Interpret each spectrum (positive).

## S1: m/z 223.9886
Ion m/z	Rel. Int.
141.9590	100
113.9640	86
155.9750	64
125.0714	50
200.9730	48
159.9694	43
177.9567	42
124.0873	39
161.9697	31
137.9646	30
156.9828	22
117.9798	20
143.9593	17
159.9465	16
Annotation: Reads as inorganic or metal-containing ion. Confidence 0.80. It comes off at 401 s.

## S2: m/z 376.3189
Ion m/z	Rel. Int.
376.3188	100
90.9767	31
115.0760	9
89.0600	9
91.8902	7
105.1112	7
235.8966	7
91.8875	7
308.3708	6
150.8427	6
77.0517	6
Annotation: Ion formula C22H43NNaO2+; adduct and structure open. Another ion of the same compound would help confirm this. It comes off at 402 s.

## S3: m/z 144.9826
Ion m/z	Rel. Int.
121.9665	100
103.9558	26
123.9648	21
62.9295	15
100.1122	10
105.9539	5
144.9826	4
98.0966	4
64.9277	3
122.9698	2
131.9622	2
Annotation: Reads as inorganic or metal-containing ion. Confidence 0.80. It comes off at 403 s.

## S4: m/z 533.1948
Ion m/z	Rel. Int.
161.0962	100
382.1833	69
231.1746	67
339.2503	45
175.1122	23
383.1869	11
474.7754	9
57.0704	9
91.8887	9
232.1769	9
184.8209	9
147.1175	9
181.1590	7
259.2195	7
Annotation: By mass alone: 147.1175 C11H15+, 57.0704 C4H9+. No formula scored well. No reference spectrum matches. It comes off at 405 s.

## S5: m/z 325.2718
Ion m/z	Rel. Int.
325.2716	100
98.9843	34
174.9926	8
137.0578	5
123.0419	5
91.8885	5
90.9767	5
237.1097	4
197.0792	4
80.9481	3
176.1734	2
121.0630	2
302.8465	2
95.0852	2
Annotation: Ion formula C18H38NaO3+; adduct and structure open. Another ion of the same compound would help confirm this. It comes off at 405 s.

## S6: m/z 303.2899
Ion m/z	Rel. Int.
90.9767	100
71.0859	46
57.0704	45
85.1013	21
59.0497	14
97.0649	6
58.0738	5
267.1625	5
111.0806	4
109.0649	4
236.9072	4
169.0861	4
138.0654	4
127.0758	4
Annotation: Ion formula C18H39O3+; adduct and structure open. Likely class: Organooxygen compounds. Confidence 0.99. It comes off at 405 s.
Peak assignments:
  57.0704 C4H9+
  59.0497 C3H7O+
  71.0859 C5H11+
  85.1013 C6H13+
  97.0649 C6H9O+
  111.0806 C7H11O+

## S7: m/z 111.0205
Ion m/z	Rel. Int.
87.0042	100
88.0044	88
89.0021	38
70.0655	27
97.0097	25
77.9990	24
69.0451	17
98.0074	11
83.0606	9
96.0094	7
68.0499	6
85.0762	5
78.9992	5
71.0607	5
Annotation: No formula scored well. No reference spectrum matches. It comes off at 407 s.

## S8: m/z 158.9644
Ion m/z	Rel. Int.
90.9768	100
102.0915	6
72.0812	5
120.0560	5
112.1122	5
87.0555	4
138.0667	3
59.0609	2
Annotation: Reads as inorganic or metal-containing ion. A better scan would help confirm this. Confidence 0.78. It comes off at 407 s.

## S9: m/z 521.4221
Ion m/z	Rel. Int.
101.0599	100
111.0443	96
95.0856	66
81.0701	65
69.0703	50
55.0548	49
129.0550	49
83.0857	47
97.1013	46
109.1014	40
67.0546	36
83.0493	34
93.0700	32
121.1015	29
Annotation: Tentative formulas, best first: C32H57O5+ 0.86. The first would be C32H56O5 as [M+H]+. Assuming C32H57O5+: peaks explained: 129.0550 C6H9O3+, 121.1015 C9H13+, 111.0443 C6H7O2+, 109.1014 C8H13+, 101.0599 C5H9O2+, 97.1013 C7H13+, 95.0856 C7H11+, 93.0700 C7H9+, 83.0857 C6H11+, 83.0493 C5H7O+, 81.0701 C6H9+, 69.0703 C5H9+, 67.0546 C5H7+, 55.0548 C4H7+. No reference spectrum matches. It comes off at 413 s.

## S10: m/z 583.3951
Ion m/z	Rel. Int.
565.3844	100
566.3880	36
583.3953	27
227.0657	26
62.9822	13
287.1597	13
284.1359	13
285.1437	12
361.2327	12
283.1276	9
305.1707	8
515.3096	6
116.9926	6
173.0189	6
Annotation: Mass differences fit H2O to 565.3844. No formula scored well. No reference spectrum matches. It comes off at 413 s.

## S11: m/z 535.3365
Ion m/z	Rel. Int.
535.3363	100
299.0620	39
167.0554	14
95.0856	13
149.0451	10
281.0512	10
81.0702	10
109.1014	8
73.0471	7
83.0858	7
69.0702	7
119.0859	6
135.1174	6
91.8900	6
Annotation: By mass alone: 149.0451 C5H9O5+, 135.1174 C10H15+, 119.0859 C9H11+, 109.1014 C8H13+, 95.0856 C7H11+, 83.0858 C6H11+, 81.0702 C6H9+, 69.0702 C5H9+. No formula scored well. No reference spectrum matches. It comes off at 414 s.

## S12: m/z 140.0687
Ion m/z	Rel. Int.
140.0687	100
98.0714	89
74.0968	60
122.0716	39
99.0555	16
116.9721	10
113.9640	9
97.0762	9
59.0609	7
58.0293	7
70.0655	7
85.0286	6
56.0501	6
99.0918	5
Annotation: By mass alone: 99.0555 C4H7N2O+, 98.0714 C4H8N3+, 70.0655 C4H8N+, 59.0609 C2H7N2+, 58.0293 C2H4NO+, 56.0501 C3H6N+. No formula scored well. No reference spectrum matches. It comes off at 417 s.

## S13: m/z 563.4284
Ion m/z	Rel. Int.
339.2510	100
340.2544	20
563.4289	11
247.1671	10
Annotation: Best ion formula, uncertain: C32H60NaO6+. Confidence 0.59. It comes off at 418 s.
Peak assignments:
  247.1671 C14H24NaO2+
  339.2510 C18H36NaO4+
  563.4289 C32H60NaO6+ precursor

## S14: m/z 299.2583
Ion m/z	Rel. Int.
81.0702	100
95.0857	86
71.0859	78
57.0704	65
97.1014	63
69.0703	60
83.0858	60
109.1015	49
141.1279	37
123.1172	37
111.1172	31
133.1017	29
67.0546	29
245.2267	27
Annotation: Ion C18H35O3+, likely [M+H]+ of C18H34O3; structure open. Likely class: Fatty Acyls. Confidence 0.84. It comes off at 418 s.
Peak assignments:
  57.0704 C4H9+
  67.0546 C5H7+
  69.0703 C5H9+
  71.0859 C5H11+
  81.0702 C6H9+
  83.0858 C6H11+
  95.0857 C7H11+
  97.1014 C7H13+
  109.1015 C8H13+
  111.1172 C8H15+
  123.1172 C9H15+
  133.1017 C10H13+
  141.1279 C9H17O+
  245.2267 C18H29+ (loss of 3 H2O)
Chance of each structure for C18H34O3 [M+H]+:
  0.30 9-Oxooctadecanoic acid, CCCCCCCCCC(=O)CCCCCCCC(=O)O
  0.05 10-Oxooctadecanoic acid, CCCCCCCCC(=O)CCCCCCCCC(=O)O
  0.04 FA 18:1+1O, CCCCCCCCC1OC1CCCCCCCC(=O)O
  0.61 something else

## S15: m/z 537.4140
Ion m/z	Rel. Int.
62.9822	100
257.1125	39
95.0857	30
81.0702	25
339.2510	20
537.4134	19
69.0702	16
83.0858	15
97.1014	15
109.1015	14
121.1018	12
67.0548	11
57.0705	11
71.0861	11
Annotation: By mass alone: 121.1018 C9H13+, 109.1015 C8H13+, 97.1014 C7H13+, 95.0857 C7H11+, 83.0858 C6H11+, 81.0702 C6H9+, 71.0861 C5H11+, 69.0702 C5H9+, 67.0548 C5H7+. No formula scored well. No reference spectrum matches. It comes off at 419 s.

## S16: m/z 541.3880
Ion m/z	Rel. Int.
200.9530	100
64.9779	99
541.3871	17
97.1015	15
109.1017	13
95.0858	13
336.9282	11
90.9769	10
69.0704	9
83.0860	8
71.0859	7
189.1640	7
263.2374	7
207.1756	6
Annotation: Best ion formula, uncertain: C32H54NaO5+. Another ion of the same compound would help confirm this. Some main peaks are unassigned, so the spectrum may be mixed. It comes off at 420 s.

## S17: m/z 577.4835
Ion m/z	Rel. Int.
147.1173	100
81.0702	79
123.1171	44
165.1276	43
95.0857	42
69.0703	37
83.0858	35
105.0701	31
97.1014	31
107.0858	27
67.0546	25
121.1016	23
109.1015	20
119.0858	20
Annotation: Best ion formula, uncertain: C36H65O5+. This spectrum alone may not be enough to confirm it. Confidence 0.70. It comes off at 421 s.
Peak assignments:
  67.0546 C5H7+
  69.0703 C5H9+
  81.0702 C6H9+
  83.0858 C6H11+
  95.0857 C7H11+
  97.1014 C7H13+
  105.0701 C8H9+
  107.0858 C8H11+
  109.1015 C8H13+
  119.0858 C9H11+
  121.1016 C9H13+
  123.1171 C9H15+
  147.1173 C11H15+
  165.1276 C11H17O+

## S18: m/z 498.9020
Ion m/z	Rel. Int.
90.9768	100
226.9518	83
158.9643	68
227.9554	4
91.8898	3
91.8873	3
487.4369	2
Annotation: Reads as salt cluster ion (C7H3O10F6Na6+). Confidence 0.96. It comes off at 422 s.

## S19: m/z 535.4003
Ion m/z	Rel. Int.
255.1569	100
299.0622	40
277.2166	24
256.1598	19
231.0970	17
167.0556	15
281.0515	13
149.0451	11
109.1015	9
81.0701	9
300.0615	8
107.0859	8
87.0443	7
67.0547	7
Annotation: By mass alone: 149.0451 C5H9O5+, 109.1015 C8H13+, 107.0859 C8H11+, 87.0443 C4H7O2+, 81.0701 C6H9+, 67.0547 C5H7+. No formula scored well. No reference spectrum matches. It comes off at 422 s.

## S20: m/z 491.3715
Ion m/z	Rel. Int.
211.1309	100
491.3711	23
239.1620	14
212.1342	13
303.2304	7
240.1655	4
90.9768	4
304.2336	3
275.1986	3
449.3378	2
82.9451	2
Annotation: Best ion formula, uncertain: C28H52NaO5+. Another ion of the same compound would help confirm this. Confidence 0.72. It comes off at 423 s.
Peak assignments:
  211.1309 C10H20NaO3+
  239.1620 C12H24NaO3+
  303.2304 C18H32NaO2+
  491.3711 C28H52NaO5+ precursor

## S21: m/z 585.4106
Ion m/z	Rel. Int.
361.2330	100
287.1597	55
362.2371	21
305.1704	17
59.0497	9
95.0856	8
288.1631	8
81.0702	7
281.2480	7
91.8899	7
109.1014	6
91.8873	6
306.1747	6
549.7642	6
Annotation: Best ion formula, uncertain: C31H57N2O8+. A better scan would help confirm this. Confidence 0.72. It comes off at 424 s.
Peak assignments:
  59.0497 C3H7O+
  81.0702 C6H9+
  95.0856 C7H11+
  109.1014 C8H13+
  281.2480 C18H33O2+
  305.1704 C13H25N2O6+
  361.2330 C17H33N2O6+

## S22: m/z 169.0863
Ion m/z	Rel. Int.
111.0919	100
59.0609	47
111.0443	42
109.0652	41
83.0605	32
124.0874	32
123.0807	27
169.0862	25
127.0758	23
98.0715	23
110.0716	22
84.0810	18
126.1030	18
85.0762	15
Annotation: Mass differences fit C2H2O to 127.0758, CH2O2 to 123.0807, C2H4O2 to 109.0652. By mass alone: 127.0758 C7H11O2+, 124.0874 C6H10N3+, 123.0807 C8H11O+, 111.0919 C6H11N2+, 111.0443 C6H7O2+, 110.0716 C5H8N3+, 109.0652 C7H9O+, 98.0715 C4H8N3+, 59.0609 C2H7N2+. No formula scored well. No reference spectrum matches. It comes off at 426 s.

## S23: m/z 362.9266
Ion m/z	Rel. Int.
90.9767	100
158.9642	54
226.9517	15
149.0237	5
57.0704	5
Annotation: Reads as salt cluster ion (C5H5O10Na6+). Confidence 0.94. It comes off at 428 s.

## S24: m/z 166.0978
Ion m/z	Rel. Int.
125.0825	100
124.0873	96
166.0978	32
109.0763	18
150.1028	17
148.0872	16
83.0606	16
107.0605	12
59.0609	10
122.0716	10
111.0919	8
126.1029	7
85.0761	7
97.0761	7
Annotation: Ion C8H12N3O+, likely [M+H]+ of C8H11N3O; structure open. A better scan would help confirm this. Confidence 0.84. It comes off at 429 s.
Peak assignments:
  59.0609 C2H7N2+
  83.0606 C4H7N2+ (loss of C4H5NO)
  85.0761 C4H9N2+ (loss of C4H3NO)
  97.0761 C5H9N2+ (loss of C3H3NO)
  107.0605 C6H7N2+ (loss of C2H5NO)
  109.0763 C6H9N2+ (loss of C2H3NO)
  111.0919 C6H11N2+ (loss of C2HNO)
  122.0716 C6H8N3+ (loss of C2H4O)
  124.0873 C6H10N3+ (loss of C2H2O)
  148.0872 C8H10N3+ (loss of H2O)
  166.0978 C8H12N3O+ precursor
Chance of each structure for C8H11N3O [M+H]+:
  0.08 N-(2,5-dimethylpyrimidin-4-yl)acetamide, CC(=O)Nc1nc(C)ncc1C (in silico)
  0.04 CC(=O)Nc1cnc(C)nc1C (in silico)
  0.03 CC(=O)Nc1nc(C)cnc1C (in silico)
  0.85 something else

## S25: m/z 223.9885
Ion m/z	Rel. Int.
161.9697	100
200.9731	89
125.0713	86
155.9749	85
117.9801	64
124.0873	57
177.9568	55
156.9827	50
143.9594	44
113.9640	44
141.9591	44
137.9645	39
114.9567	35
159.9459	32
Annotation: Reads as inorganic or metal-containing ion. Confidence 0.80. It comes off at 431 s.

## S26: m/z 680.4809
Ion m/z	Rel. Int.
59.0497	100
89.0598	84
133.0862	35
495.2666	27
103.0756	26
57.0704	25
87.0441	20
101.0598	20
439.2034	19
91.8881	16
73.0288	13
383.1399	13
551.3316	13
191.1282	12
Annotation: Best ion formula, uncertain: C42H67NO4P+. A better scan would help confirm this. It comes off at 433 s.

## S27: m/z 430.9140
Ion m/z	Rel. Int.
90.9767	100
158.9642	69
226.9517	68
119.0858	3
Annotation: Reads as salt cluster ion (C6H6O12Na7+). Confidence 0.84. It comes off at 434 s.

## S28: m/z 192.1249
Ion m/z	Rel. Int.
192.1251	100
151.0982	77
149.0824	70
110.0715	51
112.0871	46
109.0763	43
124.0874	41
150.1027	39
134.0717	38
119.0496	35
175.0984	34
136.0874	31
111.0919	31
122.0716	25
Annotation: Best ion formula, uncertain: C9H14N5+. Confidence 0.88. It comes off at 435 s.
Peak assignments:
  109.0763 C6H9N2+ (loss of C3H5N3)
  110.0715 C5H8N3+ (loss of C4H6N2)
  111.0919 C6H11N2+ (loss of C3H3N3)
  112.0871 C5H10N3+ (loss of C4H4N2)
  122.0716 C6H8N3+ (loss of C3H6N2)
  124.0874 C6H10N3+ (loss of C3H4N2)
  134.0717 C7H8N3+ (loss of C2H6N2)
  136.0874 C7H10N3+ (loss of C2H4N2)
  149.0824 C7H9N4+ (loss of C2H5N)
  150.1027 C8H12N3+ (loss of CH2N2)
  151.0982 C7H11N4+ (loss of C2H3N)
  175.0984 C9H11N4+ (loss of NH3)
  192.1251 C9H14N5+ precursor

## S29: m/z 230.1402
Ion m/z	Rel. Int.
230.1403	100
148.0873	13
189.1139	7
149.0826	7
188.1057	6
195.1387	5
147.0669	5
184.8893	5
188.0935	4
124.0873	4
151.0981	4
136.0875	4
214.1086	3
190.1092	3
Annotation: Best ion formula, uncertain: C12H16N5+. A better scan would help confirm this. Confidence 0.78. It comes off at 439 s.
Peak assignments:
  124.0873 C6H10N3+
  136.0875 C7H10N3+ (loss of C5H6N2)
  147.0669 C7H7N4+ (loss of C5H9N)
  148.0873 C8H10N3+ (loss of C4H6N2)
  149.0826 C7H9N4+ (loss of C5H7N)
  151.0981 C7H11N4+ (loss of C5H5N)
  188.0935 C9H10N5+ (loss of C3H6)
  188.1057 C10H12N4+•
  189.1139 C10H13N4+ (loss of C2H3N)
  190.1092 C9H12N5+ (loss of C3H4)
  214.1086 C11H12N5+ (loss of CH4)
  230.1403 C12H16N5+ precursor

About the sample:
Sample origin: Homo sapiens
Acquired on: Q Exactive
Study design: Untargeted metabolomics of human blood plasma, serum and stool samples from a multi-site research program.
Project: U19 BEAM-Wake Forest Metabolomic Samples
